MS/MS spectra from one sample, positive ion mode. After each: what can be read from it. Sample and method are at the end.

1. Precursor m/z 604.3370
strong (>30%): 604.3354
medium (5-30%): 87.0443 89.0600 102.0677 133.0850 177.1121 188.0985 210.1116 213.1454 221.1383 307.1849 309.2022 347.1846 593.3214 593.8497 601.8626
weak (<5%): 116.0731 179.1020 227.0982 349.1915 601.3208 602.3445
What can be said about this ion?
Small ions: 89.0600 C4H9O2+, 87.0443 C4H7O2+. Commonly read as 89.0600 (polyethylene glycol unit), though other structures fit. Formula: undetermined. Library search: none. Eluted at 3.9 min.

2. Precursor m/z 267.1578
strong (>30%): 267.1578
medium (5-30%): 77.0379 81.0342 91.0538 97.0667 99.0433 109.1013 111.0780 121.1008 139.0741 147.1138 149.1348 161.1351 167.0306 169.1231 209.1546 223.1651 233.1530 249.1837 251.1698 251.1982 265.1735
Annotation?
Neutral losses: C6H10O4 to 121.1008. Small ions: 121.1008 C9H13+, 109.1013 C8H13+, 91.0538 C7H7+, 81.0342 C5H5O+, 77.0379 C6H5+. Commonly read as 91.0538 (benzyl or tropylium), though other structures fit. Formula: undetermined. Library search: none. Eluted at 3.9 min.

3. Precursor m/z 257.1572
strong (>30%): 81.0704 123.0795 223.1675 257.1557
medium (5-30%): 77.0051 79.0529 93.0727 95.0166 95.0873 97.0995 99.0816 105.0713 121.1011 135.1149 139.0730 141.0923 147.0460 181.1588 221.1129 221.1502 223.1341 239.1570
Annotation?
Small ions: 121.1011 C9H13+, 81.0704 C6H9+. Tentative formulas, best first: C14H25O2S+, score 0.38. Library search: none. Eluted at 4.0 min.

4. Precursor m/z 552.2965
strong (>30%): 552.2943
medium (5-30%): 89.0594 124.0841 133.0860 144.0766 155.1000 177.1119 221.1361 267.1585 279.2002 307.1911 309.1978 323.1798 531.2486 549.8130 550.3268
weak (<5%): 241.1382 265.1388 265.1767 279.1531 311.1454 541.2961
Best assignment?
Small ions: 133.0860 C6H13O3+, 89.0594 C4H9O2+. Commonly read as 133.0860 (polyethylene glycol unit), 89.0594 (polyethylene glycol unit), though other structures fit. Formula: undetermined. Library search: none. Eluted at 4.0 min.

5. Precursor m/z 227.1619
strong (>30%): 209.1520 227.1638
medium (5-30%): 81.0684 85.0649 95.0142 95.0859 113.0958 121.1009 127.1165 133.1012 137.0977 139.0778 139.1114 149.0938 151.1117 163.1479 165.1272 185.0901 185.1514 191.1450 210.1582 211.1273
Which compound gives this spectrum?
Neutral losses: H2O to 209.1520. Small ions: 151.1117 C10H15O+, 121.1009 C9H13+. Tentative formulas, best first: C11H24NaO3+, score 0.09. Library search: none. Eluted at 3.9 min.

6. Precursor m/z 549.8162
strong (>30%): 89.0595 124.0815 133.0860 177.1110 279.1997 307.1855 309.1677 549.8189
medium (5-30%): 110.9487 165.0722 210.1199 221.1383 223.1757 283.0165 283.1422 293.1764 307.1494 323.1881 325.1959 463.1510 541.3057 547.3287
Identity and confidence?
Small ions: 133.0860 C6H13O3+, 89.0595 C4H9O2+. Commonly read as 133.0860 (polyethylene glycol unit), 89.0595 (polyethylene glycol unit), though other structures fit. Formula: undetermined. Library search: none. Eluted at 4.0 min.

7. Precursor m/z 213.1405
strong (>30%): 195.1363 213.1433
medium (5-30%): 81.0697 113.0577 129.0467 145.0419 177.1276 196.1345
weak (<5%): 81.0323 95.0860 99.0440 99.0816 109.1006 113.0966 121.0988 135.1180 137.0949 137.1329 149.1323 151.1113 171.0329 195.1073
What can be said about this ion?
Small ions: 149.1323 C11H17+, 137.1329 C10H17+, 109.1006 C8H13+, 95.0860 C7H11+, 81.0697 C6H9+. Formula: undetermined. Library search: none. Eluted at 3.8 min.

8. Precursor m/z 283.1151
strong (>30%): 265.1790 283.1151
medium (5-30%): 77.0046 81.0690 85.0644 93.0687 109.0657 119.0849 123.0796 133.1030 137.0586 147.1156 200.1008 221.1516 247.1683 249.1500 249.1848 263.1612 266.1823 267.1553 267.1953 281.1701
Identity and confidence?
Small ions: 119.0849 C9H11+, 81.0690 C6H9+. Formula: undetermined. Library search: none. Eluted at 4.0 min.

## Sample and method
Acquired on: maXis
Study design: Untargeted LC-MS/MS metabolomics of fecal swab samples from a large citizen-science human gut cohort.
Run type: blank
Data set: AmericanGut3K dataset
Tags: Fecal
